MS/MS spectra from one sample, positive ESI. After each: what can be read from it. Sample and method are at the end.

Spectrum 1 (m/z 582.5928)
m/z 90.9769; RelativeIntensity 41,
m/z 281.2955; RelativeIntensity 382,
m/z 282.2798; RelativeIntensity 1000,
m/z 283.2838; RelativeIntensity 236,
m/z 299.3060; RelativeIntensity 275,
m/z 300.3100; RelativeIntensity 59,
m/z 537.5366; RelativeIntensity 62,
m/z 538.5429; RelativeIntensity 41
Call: Likely N-[2-(hexadecanoylamino)ethyl]octadecanamide, CCCCCCCCCCCCCCCCCC(=O)NCCNC(=O)CCCCCCCCCCCCCCC or a close isomer (C36H72N2O2, [M+NH4]+). tR 488 s.
Chance of each structure for C36H72N2O2 [M+NH4]+: N-[2-(hexadecanoylamino)ethyl]octadecanamide, CCCCCCCCCCCCCCCCCC(=O)NCCNC(=O)CCCCCCCCCCCCCCC: 0.71; not listed: 0.29
Peaks: 281.2955 = C18H37N2+; 282.2798 = C18H36NO+; 299.3060 = C18H39N2O+; 537.5366 = C34H69N2O2+ loss of C2H7N

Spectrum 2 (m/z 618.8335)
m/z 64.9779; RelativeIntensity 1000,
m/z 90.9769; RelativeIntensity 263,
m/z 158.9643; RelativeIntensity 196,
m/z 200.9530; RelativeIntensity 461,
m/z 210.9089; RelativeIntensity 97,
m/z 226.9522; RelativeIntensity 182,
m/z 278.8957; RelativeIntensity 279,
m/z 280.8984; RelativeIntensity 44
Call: Likely inorganic or metal-containing ion. tR 504 s.

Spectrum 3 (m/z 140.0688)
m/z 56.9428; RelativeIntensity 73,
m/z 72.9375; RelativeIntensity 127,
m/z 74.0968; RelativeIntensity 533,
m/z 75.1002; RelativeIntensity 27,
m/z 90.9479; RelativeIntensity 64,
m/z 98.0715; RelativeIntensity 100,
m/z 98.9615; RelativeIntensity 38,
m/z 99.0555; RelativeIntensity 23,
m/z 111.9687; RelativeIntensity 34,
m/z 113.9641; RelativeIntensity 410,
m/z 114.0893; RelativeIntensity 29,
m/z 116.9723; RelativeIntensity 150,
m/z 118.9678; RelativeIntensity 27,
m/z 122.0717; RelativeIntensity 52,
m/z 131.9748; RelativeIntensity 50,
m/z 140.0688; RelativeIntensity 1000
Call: Likely inorganic or metal-containing ion. This scan alone may not settle the call. tR 500 s.

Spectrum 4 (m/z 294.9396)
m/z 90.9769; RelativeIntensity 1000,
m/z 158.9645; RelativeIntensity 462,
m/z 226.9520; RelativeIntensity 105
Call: Likely inorganic or metal-containing ion. tR 492 s.

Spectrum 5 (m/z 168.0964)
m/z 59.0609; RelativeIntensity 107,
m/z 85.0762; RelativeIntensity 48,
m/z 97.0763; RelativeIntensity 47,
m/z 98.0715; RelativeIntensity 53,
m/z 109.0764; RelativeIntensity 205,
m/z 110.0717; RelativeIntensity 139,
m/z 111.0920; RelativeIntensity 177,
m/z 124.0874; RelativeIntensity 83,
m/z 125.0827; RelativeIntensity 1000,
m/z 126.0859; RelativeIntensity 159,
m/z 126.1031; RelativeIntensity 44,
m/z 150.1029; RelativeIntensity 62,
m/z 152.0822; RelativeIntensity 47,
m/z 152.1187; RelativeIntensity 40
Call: Likely formula C7H10N4O ([M+H]+, ion C7H11N4O+). Class: Organonitrogen compounds. What was isolated is the M+1 isotope of that ion. tR 499 s.

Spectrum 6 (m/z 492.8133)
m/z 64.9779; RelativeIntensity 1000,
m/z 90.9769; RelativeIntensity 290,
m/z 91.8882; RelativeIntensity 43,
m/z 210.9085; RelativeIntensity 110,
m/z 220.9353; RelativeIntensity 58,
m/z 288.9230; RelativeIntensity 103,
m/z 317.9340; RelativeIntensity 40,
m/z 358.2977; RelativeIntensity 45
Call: Likely inorganic or metal-containing ion. tR 506 s.

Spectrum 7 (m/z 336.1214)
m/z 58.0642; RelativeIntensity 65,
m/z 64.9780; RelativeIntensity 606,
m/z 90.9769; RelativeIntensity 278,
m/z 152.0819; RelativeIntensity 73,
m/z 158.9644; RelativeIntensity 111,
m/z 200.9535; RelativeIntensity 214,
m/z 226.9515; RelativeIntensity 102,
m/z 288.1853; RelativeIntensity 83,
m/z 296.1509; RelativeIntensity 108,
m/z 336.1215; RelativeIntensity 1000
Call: Composition C18H19NNaO4+; not identified further. This ion alone may not settle the call. tR 401 s.

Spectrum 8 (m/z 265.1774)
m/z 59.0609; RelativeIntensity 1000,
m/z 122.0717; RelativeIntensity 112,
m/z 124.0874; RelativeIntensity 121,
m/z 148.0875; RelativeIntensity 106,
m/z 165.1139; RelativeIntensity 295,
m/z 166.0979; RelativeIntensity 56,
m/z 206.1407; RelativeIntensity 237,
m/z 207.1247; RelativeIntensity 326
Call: Fragments with one fitting formula: 166.0979 C8H12N3O+, 165.1139 C8H13N4+, 148.0875 C8H10N3+, 124.0874 C6H10N3+, 122.0717 C6H8N3+, 59.0609 C2H7N2+. Formula: undetermined. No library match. tR 498 s.

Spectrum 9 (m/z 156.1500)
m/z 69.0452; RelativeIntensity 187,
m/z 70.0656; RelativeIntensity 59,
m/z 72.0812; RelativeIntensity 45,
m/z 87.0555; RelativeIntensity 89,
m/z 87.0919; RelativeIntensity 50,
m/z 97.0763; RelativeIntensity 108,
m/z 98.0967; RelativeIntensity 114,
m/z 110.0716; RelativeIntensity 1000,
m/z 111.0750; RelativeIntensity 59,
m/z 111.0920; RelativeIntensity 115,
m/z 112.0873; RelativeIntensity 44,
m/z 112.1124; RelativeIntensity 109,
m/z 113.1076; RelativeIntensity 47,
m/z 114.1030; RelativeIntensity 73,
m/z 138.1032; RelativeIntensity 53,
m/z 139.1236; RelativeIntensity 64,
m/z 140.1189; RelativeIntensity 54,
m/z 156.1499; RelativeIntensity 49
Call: Likely formula C8H17N3 ([M+H]+, ion C8H18N3+). Much of the strong signal is not assigned to this ion. tR 465 s.

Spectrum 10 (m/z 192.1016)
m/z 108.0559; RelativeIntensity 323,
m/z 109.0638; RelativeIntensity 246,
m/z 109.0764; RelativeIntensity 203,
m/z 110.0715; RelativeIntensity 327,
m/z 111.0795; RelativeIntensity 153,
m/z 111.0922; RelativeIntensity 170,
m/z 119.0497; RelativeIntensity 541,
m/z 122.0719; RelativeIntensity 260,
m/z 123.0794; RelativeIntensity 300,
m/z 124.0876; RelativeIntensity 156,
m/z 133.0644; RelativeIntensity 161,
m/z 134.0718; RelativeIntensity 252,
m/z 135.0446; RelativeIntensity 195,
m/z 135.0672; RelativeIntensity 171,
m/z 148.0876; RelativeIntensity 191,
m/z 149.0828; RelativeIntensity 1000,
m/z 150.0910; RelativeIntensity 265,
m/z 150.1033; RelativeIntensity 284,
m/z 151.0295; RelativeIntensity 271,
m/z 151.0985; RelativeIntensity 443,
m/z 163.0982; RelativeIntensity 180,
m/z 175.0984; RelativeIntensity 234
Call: Mass differences fit C2H2O to 150.0910. Fragments with one fitting formula: 163.0982 C8H11N4+, 151.0985 C7H11N4+, 150.1033 C8H12N3+, 149.0828 C7H9N4+, 148.0876 C8H10N3+, 135.0672 C6H7N4+, 134.0718 C7H8N3+, 124.0876 C6H10N3+, 122.0719 C6H8N3+, 111.0922 C6H11N2+. Formula: undetermined. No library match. tR 399 s.

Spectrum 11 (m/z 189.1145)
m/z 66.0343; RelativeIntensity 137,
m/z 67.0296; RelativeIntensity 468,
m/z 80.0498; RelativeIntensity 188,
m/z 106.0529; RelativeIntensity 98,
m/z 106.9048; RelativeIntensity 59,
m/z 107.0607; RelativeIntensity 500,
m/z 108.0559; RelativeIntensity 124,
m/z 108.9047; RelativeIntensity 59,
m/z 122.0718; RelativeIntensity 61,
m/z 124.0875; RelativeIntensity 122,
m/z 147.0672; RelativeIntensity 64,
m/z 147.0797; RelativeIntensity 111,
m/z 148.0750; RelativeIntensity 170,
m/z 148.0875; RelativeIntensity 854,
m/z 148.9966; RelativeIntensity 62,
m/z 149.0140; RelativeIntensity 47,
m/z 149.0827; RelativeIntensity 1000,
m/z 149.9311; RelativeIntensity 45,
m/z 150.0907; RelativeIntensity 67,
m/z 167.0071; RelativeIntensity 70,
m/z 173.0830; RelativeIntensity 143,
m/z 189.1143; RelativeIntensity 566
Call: Ion formula probably C10H13N4+. tR 407 s.
Peaks: 66.0343 = C4H4N+; 67.0296 = C3H3N2+; 80.0498 = C5H6N+; 107.0607 = C6H7N2+ loss of C4H6N2; 108.0559 = C5H6N3+ loss of C5H7N; 122.0718 = C6H8N3+ loss of C4H5N; 124.0875 = C6H10N3+ loss of C4H3N; 147.0672 = C7H7N4+ loss of C3H6; 147.0797 = C8H9N3+•; 148.0750 = C7H8N4+•; 148.0875 = C8H10N3+ loss of C2H3N; 149.0827 = C7H9N4+ loss of C3H4; 173.0830 = C9H9N4+ loss of CH4; 189.1143 = precursor

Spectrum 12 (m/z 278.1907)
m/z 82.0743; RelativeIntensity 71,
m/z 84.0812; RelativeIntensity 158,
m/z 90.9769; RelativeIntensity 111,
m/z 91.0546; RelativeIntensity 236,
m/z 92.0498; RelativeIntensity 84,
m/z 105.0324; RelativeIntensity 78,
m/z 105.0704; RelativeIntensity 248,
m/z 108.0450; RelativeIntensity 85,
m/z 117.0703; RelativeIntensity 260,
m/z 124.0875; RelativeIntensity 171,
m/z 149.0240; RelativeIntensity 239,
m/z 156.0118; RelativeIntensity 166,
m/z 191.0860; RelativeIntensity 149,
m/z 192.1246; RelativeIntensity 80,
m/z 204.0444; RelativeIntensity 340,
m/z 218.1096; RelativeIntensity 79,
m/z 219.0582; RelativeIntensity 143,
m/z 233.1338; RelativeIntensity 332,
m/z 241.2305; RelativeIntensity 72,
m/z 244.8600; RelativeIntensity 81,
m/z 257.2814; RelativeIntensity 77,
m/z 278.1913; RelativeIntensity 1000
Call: Composition C20H24N+; not identified further. tR 444 s.

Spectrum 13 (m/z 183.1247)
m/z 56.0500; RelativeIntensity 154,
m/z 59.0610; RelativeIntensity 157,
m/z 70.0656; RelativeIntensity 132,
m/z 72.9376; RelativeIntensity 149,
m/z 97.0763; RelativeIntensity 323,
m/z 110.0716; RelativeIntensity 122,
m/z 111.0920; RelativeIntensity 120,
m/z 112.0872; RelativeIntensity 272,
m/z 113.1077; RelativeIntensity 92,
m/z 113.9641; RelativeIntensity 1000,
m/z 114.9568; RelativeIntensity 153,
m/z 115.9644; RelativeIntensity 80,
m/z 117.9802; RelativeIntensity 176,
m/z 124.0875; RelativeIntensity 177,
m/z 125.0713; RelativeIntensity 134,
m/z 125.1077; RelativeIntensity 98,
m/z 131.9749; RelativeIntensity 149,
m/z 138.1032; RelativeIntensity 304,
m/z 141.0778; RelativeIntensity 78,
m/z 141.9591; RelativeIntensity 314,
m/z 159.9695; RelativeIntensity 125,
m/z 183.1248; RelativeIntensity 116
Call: Ion formula probably C8H15N4O+. This ion alone may not settle the call. Much of the strong signal is not assigned to this ion. tR 437 s.

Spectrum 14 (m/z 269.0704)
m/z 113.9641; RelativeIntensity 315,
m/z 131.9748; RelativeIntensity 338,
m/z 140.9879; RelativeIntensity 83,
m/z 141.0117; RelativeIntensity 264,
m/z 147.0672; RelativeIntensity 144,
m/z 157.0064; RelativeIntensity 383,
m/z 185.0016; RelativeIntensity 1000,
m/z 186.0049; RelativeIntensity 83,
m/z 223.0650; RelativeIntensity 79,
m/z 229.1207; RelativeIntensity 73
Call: Likely iron adduct ion: FeC9H17N4O2+. tR 486 s.

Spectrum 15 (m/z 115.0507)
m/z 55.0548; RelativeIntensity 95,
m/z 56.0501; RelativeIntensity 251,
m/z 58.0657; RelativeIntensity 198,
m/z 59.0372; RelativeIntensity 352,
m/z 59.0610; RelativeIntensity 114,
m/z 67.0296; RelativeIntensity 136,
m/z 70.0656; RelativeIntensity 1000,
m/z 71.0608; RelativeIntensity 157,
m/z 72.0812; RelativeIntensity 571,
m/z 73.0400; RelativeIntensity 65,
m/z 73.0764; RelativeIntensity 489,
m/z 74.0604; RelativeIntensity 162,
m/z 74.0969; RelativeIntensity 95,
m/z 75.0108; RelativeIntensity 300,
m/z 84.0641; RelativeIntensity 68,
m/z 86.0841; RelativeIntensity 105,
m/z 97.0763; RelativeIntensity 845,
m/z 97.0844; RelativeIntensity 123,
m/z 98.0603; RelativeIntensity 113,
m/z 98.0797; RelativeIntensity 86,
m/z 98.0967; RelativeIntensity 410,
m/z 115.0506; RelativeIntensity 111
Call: Ion formula probably C4H7N2O2+. The call may need more than this one scan. Much of the strong signal is not assigned to this ion. tR 475 s.

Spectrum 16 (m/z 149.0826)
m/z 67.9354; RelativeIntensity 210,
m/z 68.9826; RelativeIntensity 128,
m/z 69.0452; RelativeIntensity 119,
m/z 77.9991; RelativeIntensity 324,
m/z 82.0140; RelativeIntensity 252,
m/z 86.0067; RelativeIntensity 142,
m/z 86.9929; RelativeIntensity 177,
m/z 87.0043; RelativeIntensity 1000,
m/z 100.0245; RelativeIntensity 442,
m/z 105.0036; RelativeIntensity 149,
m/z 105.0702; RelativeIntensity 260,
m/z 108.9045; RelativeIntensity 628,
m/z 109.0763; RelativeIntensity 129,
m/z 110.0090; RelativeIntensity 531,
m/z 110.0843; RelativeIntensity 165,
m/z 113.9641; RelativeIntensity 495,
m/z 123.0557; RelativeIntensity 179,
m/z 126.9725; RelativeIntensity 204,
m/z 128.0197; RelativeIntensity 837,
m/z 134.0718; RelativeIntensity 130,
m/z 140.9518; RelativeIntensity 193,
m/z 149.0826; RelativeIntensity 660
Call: Composition C7H9N4+; not identified further. This scan alone may not settle the call. Much of the strong signal is not assigned to this ion. tR 501 s.

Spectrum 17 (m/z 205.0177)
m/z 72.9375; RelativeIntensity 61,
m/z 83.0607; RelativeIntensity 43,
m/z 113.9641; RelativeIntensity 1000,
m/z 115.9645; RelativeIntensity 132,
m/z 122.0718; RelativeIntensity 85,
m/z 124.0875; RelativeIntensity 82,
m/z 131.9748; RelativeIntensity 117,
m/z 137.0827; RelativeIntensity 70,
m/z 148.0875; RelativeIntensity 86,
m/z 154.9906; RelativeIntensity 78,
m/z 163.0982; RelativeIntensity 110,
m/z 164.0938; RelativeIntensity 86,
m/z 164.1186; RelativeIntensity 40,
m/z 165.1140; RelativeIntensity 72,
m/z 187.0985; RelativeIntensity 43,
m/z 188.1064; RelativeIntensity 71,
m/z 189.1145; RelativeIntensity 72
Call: Likely iron adduct ion: FeC7H9N4+. tR 495 s.

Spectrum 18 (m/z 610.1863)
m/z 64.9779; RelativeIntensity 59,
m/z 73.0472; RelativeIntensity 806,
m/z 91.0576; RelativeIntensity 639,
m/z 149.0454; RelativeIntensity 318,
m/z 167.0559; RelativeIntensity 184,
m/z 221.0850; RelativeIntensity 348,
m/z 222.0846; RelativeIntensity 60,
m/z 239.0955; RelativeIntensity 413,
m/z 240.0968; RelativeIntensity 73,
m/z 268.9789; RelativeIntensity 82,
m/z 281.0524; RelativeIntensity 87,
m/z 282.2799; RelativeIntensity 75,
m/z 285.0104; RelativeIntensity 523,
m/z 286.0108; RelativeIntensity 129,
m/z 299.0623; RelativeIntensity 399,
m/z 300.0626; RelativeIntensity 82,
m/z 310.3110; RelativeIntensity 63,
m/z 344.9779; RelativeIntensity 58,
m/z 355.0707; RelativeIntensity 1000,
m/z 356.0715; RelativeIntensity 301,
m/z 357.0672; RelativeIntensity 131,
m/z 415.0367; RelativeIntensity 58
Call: Likely siloxane background ion. tR 477 s.

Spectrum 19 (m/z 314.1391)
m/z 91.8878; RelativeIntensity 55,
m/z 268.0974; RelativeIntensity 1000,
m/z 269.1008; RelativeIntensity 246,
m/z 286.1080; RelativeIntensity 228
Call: Mass differences fit C2H4 to 286.1080, C2H6O to 268.0974. Formula candidates: C18H20NO4+ (43% of fragment height). If right, neutral C18H19NO4, [M+H]+. Assuming C18H20NO4+: assigned ions: 286.1080 C16H16NO4+, 268.0974 C16H14NO3+. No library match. tR 451 s.

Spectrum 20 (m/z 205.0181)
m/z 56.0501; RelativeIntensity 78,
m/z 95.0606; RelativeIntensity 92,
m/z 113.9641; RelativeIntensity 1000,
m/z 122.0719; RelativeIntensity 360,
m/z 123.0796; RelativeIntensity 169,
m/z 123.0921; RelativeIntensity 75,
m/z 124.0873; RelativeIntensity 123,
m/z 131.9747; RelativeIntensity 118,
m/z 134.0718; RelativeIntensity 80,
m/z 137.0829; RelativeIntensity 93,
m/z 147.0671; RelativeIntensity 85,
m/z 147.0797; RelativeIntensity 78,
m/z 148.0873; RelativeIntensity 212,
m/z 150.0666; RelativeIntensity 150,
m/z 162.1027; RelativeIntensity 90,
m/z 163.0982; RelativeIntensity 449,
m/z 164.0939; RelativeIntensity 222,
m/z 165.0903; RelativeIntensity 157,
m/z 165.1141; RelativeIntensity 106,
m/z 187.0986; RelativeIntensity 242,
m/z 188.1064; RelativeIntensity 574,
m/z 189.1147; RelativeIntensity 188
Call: Formula: undetermined. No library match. tR 403 s.

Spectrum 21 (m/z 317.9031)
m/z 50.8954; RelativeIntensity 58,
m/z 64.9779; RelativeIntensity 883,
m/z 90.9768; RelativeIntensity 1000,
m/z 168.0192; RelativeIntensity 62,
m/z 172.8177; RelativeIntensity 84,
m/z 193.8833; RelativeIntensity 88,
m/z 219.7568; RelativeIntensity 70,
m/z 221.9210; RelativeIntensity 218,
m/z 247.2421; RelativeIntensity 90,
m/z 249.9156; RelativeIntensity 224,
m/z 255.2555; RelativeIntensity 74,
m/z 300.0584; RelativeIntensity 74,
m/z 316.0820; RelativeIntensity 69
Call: Likely inorganic or metal-containing ion. tR 507 s.

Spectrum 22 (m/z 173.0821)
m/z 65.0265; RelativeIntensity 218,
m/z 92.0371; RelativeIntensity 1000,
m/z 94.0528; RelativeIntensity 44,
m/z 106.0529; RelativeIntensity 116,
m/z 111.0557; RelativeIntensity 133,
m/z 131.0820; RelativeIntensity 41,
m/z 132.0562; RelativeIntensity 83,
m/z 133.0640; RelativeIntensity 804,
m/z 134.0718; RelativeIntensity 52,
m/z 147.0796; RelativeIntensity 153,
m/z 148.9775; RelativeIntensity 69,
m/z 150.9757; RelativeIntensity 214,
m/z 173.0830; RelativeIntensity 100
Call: Fragments with one fitting formula: 134.0718 C7H8N3+, 132.0562 C7H6N3+. Formula: undetermined. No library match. tR 496 s.

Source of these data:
Mass spectrometer: Q Exactive
Method: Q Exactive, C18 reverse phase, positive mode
Run type: pooled QC
Data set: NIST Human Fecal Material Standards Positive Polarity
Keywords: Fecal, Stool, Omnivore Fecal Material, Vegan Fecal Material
